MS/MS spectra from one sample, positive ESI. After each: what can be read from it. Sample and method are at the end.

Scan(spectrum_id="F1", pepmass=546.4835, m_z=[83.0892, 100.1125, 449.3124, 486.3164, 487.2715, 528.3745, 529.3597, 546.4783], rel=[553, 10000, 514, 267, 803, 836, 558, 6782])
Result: Candidate ion formulas, none certain: C35H64NO3+ (score 0.09, explains 39%). Fragments with one fitting formula: 100.1125 C6H14N+. It comes off at 5.6 min.

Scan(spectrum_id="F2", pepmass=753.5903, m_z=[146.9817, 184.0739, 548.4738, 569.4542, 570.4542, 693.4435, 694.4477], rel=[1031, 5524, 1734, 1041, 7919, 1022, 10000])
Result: Best ion formula, uncertain: C43H82N2O6P+. It comes off at 5.8 min.
Peak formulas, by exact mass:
- m/z 184.0739 C5H15NO4P+

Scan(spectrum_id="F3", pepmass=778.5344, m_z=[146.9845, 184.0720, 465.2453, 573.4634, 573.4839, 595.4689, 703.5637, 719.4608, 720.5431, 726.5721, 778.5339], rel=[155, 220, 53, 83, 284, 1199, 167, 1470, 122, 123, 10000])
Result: Best ion formula, uncertain: C42H78NNaO8P+. It comes off at 5.9 min.
Peak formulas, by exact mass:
- m/z 778.5339 C42H78NNaO8P+ (precursor)
- m/z 719.4608 C39H69NaO8P+ (C3H9N lost)
- m/z 146.9845 C4H4O4P+

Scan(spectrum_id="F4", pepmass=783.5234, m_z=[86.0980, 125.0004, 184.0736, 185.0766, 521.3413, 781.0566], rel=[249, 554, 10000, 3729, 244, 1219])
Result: Likely the lipid PC 34:6;O (C42H72NO9P, [M+NH4]+). It comes off at 6.1 min.
Peak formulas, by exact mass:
- m/z 184.0736 C5H15NO4P+
- m/z 125.0004 C2H6O4P+

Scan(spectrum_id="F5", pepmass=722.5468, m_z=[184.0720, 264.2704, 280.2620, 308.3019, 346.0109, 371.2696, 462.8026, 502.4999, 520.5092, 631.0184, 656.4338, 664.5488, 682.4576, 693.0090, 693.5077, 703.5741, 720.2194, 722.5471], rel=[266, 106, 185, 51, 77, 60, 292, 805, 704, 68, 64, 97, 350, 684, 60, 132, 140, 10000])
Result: Ion formula C40H78NNaO6P+; adduct and structure open. Another ion of the same compound would help confirm this. It comes off at 5.9 min.

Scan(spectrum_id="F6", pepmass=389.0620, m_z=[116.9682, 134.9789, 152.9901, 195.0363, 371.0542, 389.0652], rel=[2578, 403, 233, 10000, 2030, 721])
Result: The ion at 195.0363 would be the monomer if this is a proton-bound dimer. Mass differences fit H2O to 371.0542. It comes off at 5.6 min.

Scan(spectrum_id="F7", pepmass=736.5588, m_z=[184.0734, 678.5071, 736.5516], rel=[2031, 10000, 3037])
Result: Best ion formula, uncertain: C44H71N7NaO+. It comes off at 5.4 min.
Peak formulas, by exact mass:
- m/z 678.5071 C42H65N5NaO+ (C2H6N2 lost)
- m/z 184.0734 C10H11NNaO+

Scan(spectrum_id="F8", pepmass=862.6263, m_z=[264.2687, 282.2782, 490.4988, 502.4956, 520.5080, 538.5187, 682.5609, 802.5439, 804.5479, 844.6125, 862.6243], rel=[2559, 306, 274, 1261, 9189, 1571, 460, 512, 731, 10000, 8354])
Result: A weak lead: Hex2Cer 34:1;O2, C46H87NO13, [M+H]+. It comes off at 5.9 min.
Peak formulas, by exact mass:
- m/z 862.6243 C46H88NO13+ (precursor)
- m/z 844.6125 C46H86NO12+ (H2O lost)
- m/z 804.5479 C42H78NO13+ (C4H10 lost)
- m/z 682.5609 C40H76NO7+
- m/z 538.5187 C34H68NO3+
- m/z 520.5080 C34H66NO2+
- m/z 502.4956 C34H64NO+
- m/z 264.2687 C18H34N+

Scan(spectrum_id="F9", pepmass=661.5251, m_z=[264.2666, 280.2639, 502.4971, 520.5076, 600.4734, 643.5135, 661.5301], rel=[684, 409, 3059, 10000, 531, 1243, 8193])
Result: Likely the lipid PE-Cer 34:1;O2 (C36H73N2O6P, [M+H]+). It comes off at 6.0 min.
Peak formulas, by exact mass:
- m/z 661.5301 C36H74N2O6P+ (precursor)
- m/z 600.4734 C34H67NO5P+ (C2H7NO lost)
- m/z 520.5076 C34H66NO2+
- m/z 502.4971 C34H64NO+
- m/z 280.2639 C18H34NO+

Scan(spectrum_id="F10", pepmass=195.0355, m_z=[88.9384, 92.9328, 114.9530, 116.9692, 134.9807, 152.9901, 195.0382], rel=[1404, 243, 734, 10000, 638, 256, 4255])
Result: Likely inorganic or metal-containing ion. It comes off at 5.6 min.

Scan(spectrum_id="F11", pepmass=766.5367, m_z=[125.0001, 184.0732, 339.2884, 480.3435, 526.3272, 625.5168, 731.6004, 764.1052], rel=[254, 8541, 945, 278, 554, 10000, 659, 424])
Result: Ion formula C43H77NO8P+; adduct and structure open. It comes off at 6.6 min.

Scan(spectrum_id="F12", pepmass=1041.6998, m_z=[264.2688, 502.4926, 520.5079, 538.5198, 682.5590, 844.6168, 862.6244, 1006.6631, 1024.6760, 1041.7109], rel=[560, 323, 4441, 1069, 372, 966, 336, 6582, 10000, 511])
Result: Likely formula C52H97NO18 ([M+NH4]+, ion C52H101N2O18+). Likely class: Sphingolipids. It comes off at 5.8 min.
Peak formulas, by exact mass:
- m/z 1041.7109 C52H101N2O18+ (precursor)
- m/z 1024.6760 C52H98NO18+ (NH3 lost)
- m/z 1006.6631 C52H96NO17+ (H2O + NH3 lost)
- m/z 844.6168 C46H86NO12+
- m/z 264.2688 C18H34N+
Candidates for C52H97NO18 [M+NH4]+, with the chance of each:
- CCCCCCCCCCCCCC=CC(O)C(COC1OC(CO)C(OC2OC(CO)C(OC3OC(CO)C(O)C(O)C3O)C(O)C2O)C(O)C1O)NC(=O)CCCCCCCCCCCCCCC 30%
- iGb3Cer d18:0/16:1, CCCCCCCCCC=CCCCCC(=O)NC(COC1OC(CO)C(OC2OC(CO)C(O)C(OC3OC(CO)C(O)C(O)C3O)C2O)C(O)C1O)C(O)CCCCCCCCCCCCCCC 9%
- CCCCCCCCCCCCCC=CC(O)C(COC1OC(COC2OC(COC3OC(CO)C(O)C(O)C3O)C(O)C(O)C2O)C(O)C(O)C1O)NC(=O)CCCCCCCCCCCCCCC 6%
- CCCCCCCCCCC=CCCCCCCCCCCCC(=O)NC(COC1OC(CO)C(OC2OC(CO)C(OC3OC(CO)C(O)C(O)C3O)C(O)C2O)C(O)C1O)C(O)CCCCCCC 3%
- other 52%

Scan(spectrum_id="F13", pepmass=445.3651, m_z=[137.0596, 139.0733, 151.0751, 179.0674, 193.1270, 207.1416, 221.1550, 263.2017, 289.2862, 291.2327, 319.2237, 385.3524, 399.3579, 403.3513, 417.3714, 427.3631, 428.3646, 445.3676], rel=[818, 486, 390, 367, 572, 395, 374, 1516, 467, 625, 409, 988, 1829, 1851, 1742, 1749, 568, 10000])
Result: Ion formula C29H49O3+; adduct and structure open. A better scan would help confirm this. It comes off at 5.9 min.

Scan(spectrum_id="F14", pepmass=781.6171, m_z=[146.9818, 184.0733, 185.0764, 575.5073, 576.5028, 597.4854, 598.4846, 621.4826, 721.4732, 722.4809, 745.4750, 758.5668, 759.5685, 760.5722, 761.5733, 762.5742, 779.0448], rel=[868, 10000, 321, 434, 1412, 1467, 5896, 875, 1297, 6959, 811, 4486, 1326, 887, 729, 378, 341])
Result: A weak lead: SM 40:4;O2, C45H85N2O6P, [M+H]+. It comes off at 6.3 min.

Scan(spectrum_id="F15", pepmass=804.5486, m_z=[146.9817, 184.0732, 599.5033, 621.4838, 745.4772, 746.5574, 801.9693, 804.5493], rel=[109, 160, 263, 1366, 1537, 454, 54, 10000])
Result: Likely formula C44H80NO8P ([M+Na]+, ion C44H80NNaO8P+). It comes off at 6.1 min.
Peak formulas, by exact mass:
- m/z 804.5493 C44H80NNaO8P+ (precursor)
- m/z 745.4772 C41H71NaO8P+ (C3H9N lost)
- m/z 146.9817 C2H5NaO4P+

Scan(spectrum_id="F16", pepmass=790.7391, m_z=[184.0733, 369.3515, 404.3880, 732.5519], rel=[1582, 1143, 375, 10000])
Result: Best ion formula, uncertain: C54H96NO2+. Some main peaks are unassigned, so the spectrum may be mixed. It comes off at 6.2 min.

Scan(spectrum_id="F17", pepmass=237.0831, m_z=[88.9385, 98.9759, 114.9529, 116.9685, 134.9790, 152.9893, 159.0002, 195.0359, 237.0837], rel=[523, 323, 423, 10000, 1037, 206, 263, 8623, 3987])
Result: Probably not a sample metabolite as such: calcium adduct ion, CaC8H21O3S+. It comes off at 5.6 min.

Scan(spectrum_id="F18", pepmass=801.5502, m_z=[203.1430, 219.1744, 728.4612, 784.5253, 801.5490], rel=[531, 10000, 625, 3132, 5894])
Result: Tentatively Irganox 3114, CC(C)(C)c1cc(Cn2c(=O)n(Cc3cc(C(C)(C)C)c(O)c(C(C)(C)C)c3)c(=O)n(Cc3cc(C(C)(C)C)c(O)c(C(C)(C)C)c3)c2=O)cc(C(C)(C)C)c1O (C48H69N3O6, [M+NH4]+). It comes off at 5.7 min.
Peak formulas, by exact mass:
- m/z 801.5490 C48H73N4O6+ (precursor)
- m/z 784.5253 C48H70N3O6+ (NH3 lost)
- m/z 728.4612 C44H62N3O6+ (C4H11N lost)
- m/z 219.1744 C15H23O+
- m/z 203.1430 C14H19O+
Candidates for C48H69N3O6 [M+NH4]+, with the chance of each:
- Irganox 3114, CC(C)(C)c1cc(Cn2c(=O)n(Cc3cc(C(C)(C)C)c(O)c(C(C)(C)C)c3)c(=O)n(Cc3cc(C(C)(C)C)c(O)c(C(C)(C)C)c3)c2=O)cc(C(C)(C)C)c1O 66%
- other 34%

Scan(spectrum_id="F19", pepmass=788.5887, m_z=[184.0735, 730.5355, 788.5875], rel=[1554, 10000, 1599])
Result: Best ion formula, uncertain: C42H83N3O8P+. It comes off at 5.7 min.
Peak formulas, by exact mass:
- m/z 788.5875 C42H83N3O8P+ (precursor)
- m/z 730.5355 C40H77NO8P+ (C2H6N2 lost)
- m/z 184.0735 C5H15NO4P+
Candidates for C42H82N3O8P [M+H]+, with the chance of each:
- CCCCCCCCCCCCCCCC(=O)OCC(COP(=O)([O-])OCC[N+](C)(C)C)OC(=O)CCCCCCCCCCCCC1(CCCC)N=N1 14%
- CCCCCCCCCCCCCCCCCC(=O)OCC(COP(=O)([O-])OCC[N+](C)(C)C)OC(=O)CCCCCCCCCCC1(CCCC)N=N1 5%
- CCCCCCCCCCCCCCCCCC(=O)OCC(COP(=O)([O-])OCC[N+](C)(C)C)OC(=O)CCCCC1(CCCCCCCCCC)N=N1 3%
- other 78%

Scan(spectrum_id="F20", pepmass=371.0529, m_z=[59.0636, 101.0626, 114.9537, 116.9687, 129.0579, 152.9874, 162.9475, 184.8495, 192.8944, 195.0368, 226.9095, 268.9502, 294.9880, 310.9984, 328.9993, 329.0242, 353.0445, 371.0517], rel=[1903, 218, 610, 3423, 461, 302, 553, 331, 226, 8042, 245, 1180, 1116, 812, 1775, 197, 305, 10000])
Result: Likely metal adduct ion. It comes off at 5.6 min.

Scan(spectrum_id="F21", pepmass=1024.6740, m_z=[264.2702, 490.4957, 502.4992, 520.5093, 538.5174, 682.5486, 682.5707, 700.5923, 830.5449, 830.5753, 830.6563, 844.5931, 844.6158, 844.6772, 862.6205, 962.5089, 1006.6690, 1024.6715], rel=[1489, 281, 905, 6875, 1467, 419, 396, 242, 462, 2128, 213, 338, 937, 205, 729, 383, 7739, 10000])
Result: [M+H]+ of C52H97NO18; a weak lead is iGb3Cer d18:1/16:0, CCCCCCCCCCCCCC=CC(O)C(COC1OC(CO)C(OC2OC(CO)C(O)C(OC3OC(CO)C(O)C(O)C3O)C2O)C(O)C1O)NC(=O)CCCCCCCCCCCCCCC or something close to it. It comes off at 5.8 min.
Peak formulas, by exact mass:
- m/z 1024.6715 C52H98NO18+ (precursor)
- m/z 1006.6690 C52H96NO17+ (H2O lost)
- m/z 844.6158 C46H86NO12+
- m/z 844.5931 C49H82NO10+
- m/z 830.5753 C45H82O13+•
- m/z 830.5449 C40H80NO16+
- m/z 682.5486 C36H76NO10+
- m/z 502.4992 C34H64NO+
- m/z 264.2702 C18H34N+
Candidates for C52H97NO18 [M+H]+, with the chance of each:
- CCCCCCCCCCCCCC=CC(O)C(COC1OC(CO)C(OC2OC(CO)C(OC3OC(CO)C(O)C(O)C3O)C(O)C2O)C(O)C1O)NC(=O)CCCCCCCCCCCCCCC 27%
- iGb3Cer d18:1/16:0, CCCCCCCCCCCCCC=CC(O)C(COC1OC(CO)C(OC2OC(CO)C(O)C(OC3OC(CO)C(O)C(O)C3O)C2O)C(O)C1O)NC(=O)CCCCCCCCCCCCCCC 7%
- CCCCCCCCCCCCCC=CC(O)C(COC1OC(COC2OC(COC3OC(CO)C(O)C(O)C3O)C(O)C(O)C2O)C(O)C(O)C1O)NC(=O)CCCCCCCCCCCCCCC 4%
- other 62%

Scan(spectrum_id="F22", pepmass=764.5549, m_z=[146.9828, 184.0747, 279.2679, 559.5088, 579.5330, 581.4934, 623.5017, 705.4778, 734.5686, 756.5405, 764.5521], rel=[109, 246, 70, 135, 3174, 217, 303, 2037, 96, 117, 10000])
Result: Likely the lipid PC O-34:3 (C42H80NO7P, [M+Na]+). Another ion of the same compound would help confirm this. It comes off at 6.7 min.

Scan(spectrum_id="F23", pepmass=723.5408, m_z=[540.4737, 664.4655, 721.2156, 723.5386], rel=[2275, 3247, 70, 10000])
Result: A weak lead: SM 34:2;O2, C39H77N2O6P, [M+Na]+. It comes off at 5.4 min.
Peak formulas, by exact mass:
- m/z 723.5386 C39H77N2NaO6P+ (precursor)
- m/z 664.4655 C36H68NNaO6P+ (C3H9N lost)

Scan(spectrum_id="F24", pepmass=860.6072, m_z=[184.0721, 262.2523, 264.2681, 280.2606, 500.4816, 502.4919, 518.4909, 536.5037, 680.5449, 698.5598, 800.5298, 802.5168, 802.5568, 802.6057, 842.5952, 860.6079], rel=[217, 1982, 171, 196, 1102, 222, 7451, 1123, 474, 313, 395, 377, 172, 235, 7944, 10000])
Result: A weak lead: Hex2Cer 34:2;O2, C46H85NO13, [M+H]+. It comes off at 5.4 min.
Peak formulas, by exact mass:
- m/z 860.6079 C46H86NO13+ (precursor)
- m/z 842.5952 C46H84NO12+ (H2O lost)
- m/z 680.5449 C40H74NO7+
- m/z 536.5037 C34H66NO3+
- m/z 518.4909 C34H64NO2+
- m/z 500.4816 C34H62NO+
- m/z 262.2523 C18H32N+

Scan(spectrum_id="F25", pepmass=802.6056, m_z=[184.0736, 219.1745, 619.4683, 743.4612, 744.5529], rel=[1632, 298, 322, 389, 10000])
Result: Best ion formula, uncertain: C43H85N3O8P+. Another ion of the same compound would help confirm this. It comes off at 6.1 min.
Peak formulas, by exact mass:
- m/z 744.5529 C41H79NO8P+ (C2H6N2 lost)
- m/z 184.0736 C5H15NO4P+

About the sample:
Sample origin: Homo sapiens
Clinical group: healthy control
Material: fasted plasma
Method: positive mode QTOF
Project: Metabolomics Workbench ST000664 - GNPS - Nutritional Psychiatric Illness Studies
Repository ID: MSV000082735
